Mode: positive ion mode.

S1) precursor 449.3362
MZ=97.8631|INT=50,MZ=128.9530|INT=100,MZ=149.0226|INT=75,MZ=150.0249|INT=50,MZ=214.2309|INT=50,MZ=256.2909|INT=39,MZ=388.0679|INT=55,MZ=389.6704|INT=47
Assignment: Best ion formula, uncertain: C26H45N2O4+. A better scan would help confirm this. Retention 14.2 min.

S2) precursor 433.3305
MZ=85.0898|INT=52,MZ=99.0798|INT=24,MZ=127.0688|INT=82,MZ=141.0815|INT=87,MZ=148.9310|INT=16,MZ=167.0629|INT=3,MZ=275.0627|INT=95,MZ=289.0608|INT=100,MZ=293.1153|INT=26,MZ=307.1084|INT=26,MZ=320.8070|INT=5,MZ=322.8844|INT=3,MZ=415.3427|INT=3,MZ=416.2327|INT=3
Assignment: Best ion formula, uncertain: C27H45O4+. A better scan would help confirm this. Much of the strong signal is not assigned to this ion. Retention 14.3 min.

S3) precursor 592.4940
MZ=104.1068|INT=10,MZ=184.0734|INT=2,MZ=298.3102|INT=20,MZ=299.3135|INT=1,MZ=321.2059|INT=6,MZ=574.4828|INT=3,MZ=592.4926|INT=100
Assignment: Precursor loses H2O to 574.4828. Candidate ion formulas, none certain: C36H66NO5+ 0.77. Top candidate: [M+H]+ of C36H65NO5. If C36H66NO5+: main product ions: 574.4828 C36H64NO4+, 321.2059 C19H29O4+, 298.3102 C19H40NO+, 104.1068 C5H14NO+. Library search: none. Retention 14.4 min.

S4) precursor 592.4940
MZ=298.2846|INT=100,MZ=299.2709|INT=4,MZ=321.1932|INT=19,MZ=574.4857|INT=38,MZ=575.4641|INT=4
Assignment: Precursor loses H2O to 574.4857. No formula scored well. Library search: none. Retention 14.4 min.

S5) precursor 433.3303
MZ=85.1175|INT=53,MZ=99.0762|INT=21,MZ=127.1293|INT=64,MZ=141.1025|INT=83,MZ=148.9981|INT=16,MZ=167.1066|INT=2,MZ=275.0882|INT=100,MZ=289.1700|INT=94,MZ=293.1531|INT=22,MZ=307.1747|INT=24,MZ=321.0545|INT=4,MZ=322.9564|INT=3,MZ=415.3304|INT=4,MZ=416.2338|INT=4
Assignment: Best ion formula, uncertain: C27H45O4+. A better scan would help confirm this. Much of the strong signal is not assigned to this ion. Retention 14.4 min.

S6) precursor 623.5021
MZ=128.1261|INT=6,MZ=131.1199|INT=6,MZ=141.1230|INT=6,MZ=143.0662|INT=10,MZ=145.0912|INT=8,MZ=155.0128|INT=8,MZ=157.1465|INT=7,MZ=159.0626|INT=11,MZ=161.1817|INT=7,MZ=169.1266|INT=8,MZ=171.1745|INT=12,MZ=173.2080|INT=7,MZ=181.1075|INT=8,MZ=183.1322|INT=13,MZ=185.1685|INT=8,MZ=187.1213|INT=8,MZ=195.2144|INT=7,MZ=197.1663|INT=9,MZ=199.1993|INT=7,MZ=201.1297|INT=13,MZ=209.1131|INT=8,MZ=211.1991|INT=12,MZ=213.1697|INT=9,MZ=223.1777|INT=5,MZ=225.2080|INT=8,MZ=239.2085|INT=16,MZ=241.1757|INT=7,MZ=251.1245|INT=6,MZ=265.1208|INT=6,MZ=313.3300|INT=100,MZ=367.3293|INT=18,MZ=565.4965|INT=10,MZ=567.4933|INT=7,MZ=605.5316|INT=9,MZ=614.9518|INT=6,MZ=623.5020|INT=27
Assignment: Composition C41H67O4+; not identified further. A better scan would help confirm this. Much of the strong signal is not assigned to this ion. Retention 14.5 min.

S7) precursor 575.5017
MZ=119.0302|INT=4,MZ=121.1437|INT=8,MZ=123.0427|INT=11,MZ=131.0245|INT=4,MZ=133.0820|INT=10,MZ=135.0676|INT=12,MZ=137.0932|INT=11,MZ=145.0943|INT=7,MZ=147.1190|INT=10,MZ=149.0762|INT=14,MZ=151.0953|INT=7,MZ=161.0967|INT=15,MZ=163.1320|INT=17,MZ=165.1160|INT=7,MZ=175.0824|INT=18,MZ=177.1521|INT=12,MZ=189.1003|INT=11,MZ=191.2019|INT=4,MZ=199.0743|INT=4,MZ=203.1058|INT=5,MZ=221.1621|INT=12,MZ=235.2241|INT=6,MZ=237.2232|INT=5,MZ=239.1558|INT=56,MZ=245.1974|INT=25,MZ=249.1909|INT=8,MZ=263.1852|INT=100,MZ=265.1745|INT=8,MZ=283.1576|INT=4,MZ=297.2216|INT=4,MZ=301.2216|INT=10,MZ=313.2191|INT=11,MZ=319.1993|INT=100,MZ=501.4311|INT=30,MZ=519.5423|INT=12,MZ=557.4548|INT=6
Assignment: Composition C37H67O4+; not identified further. A better scan would help confirm this. Much of the strong signal is not assigned to this ion. Retention 14.7 min.

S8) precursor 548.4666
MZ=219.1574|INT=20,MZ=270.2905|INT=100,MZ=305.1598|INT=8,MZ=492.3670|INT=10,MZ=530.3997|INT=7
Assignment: Candidate ion formulas, none certain: C34H62NO4+ 0.22. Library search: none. Retention 14.7 min.

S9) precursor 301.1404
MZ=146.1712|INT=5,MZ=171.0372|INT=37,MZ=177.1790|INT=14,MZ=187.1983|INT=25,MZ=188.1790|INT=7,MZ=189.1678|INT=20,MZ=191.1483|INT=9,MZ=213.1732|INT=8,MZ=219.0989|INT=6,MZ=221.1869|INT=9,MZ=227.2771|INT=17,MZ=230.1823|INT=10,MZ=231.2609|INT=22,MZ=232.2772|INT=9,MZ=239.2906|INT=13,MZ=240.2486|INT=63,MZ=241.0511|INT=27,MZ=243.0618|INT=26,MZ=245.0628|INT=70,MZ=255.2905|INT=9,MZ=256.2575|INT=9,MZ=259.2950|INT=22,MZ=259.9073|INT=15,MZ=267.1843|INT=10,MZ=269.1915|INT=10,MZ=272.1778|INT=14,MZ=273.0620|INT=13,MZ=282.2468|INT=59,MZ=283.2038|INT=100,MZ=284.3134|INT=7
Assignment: Best ion formula, uncertain: C16H22NaO4+. A better scan would help confirm this. Retention 14.7 min.

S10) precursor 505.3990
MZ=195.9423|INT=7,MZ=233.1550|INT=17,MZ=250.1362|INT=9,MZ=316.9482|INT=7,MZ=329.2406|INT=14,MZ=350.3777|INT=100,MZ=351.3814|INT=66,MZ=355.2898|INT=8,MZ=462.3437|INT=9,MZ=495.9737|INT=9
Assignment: Best ion formula, uncertain: C30H53N2O4+. A better scan would help confirm this. Retention 14.7 min.
Structure candidates for C30H52N2O4 [M+H]+, most likely first: 10% N-epsilon-Lithocholyllysine, CC(CCC(=O)NCCCCC(N)C(=O)O)C1CCC2C3CCC4CC(O)CCC4(C)C3CCC12C; 90% other
Fragment ions: 350.3777 C24H48N+

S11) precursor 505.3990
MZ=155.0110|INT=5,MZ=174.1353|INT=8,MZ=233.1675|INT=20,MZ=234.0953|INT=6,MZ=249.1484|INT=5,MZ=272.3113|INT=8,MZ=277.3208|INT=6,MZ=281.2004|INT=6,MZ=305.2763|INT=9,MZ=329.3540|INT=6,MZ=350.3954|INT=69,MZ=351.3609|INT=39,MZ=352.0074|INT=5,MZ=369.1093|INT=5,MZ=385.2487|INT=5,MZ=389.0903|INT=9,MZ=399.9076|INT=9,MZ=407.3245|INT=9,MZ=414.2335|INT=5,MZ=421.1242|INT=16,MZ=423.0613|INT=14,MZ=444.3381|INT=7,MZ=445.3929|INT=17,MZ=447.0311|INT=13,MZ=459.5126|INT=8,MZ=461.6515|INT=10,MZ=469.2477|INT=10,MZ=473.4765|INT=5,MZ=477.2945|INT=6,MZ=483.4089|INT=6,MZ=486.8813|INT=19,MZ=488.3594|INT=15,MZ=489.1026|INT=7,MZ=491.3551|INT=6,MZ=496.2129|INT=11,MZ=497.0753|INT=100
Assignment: Best ion formula, uncertain: C30H53N2O4+. A better scan would help confirm this. Much of the strong signal is not assigned to this ion. Retention 14.7 min.

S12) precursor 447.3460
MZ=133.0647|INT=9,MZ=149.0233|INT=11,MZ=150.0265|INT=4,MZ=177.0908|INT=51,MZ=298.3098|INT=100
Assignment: Best ion formula, uncertain: C28H47O4+. A better scan would help confirm this. Retention 14.7 min.

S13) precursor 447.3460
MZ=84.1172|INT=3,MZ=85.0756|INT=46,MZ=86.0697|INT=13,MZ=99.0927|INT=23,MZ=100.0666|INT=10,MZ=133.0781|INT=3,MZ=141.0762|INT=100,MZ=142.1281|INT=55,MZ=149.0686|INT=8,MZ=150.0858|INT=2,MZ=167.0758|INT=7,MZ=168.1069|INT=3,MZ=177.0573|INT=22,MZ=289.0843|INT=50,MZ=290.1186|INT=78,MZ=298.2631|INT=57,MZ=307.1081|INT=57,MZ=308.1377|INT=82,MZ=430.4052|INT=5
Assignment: Best ion formula, uncertain: C28H47O4+. A better scan would help confirm this. Much of the strong signal is not assigned to this ion. Retention 14.8 min.

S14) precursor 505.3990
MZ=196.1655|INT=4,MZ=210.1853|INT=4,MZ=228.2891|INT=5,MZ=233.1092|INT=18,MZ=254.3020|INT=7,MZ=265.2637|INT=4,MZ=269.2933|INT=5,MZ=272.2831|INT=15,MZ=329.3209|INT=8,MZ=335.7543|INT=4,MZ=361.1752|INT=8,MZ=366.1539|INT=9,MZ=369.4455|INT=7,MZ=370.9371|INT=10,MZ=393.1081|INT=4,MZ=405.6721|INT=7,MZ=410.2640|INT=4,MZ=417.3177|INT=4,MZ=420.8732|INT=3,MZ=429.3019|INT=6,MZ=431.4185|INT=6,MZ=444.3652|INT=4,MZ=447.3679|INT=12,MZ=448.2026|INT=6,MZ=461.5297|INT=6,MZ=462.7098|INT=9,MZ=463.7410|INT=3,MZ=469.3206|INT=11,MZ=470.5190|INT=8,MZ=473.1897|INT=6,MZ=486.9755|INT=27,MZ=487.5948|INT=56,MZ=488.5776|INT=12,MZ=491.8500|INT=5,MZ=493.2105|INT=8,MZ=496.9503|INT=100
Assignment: Best ion formula, uncertain: C30H53N2O4+. A better scan would help confirm this. Much of the strong signal is not assigned to this ion. Retention 14.9 min.

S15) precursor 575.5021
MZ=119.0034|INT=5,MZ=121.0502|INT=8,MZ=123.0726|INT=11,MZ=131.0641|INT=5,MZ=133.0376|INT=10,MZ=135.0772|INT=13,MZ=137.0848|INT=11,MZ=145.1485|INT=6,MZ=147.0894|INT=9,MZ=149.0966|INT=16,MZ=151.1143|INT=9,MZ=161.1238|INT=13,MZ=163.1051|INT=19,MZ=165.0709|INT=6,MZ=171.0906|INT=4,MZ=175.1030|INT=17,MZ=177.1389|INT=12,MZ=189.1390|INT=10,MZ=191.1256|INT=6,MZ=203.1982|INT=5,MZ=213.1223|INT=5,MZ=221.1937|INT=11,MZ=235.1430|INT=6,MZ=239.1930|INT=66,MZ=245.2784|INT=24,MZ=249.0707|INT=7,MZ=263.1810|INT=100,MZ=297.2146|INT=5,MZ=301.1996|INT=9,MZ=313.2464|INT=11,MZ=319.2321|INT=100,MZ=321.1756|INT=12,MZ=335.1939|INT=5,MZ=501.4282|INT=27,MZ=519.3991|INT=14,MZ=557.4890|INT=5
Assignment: Best ion formula, uncertain: C37H67O4+. Much of the strong signal is not assigned to this ion. Retention 14.9 min.

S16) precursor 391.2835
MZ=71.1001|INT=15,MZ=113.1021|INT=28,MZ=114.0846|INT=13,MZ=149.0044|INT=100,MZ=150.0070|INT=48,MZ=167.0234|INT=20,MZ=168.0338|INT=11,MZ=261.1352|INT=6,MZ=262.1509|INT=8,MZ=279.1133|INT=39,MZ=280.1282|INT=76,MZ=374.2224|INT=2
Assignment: Composition C24H39O4+; not identified further. A better scan would help confirm this. Much of the strong signal is not assigned to this ion. Retention 15.0 min.

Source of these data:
Species: Homo sapiens
Method: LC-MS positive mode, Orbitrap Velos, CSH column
Material: plasma
Extract: modified Folch chloroform/methanol
Study: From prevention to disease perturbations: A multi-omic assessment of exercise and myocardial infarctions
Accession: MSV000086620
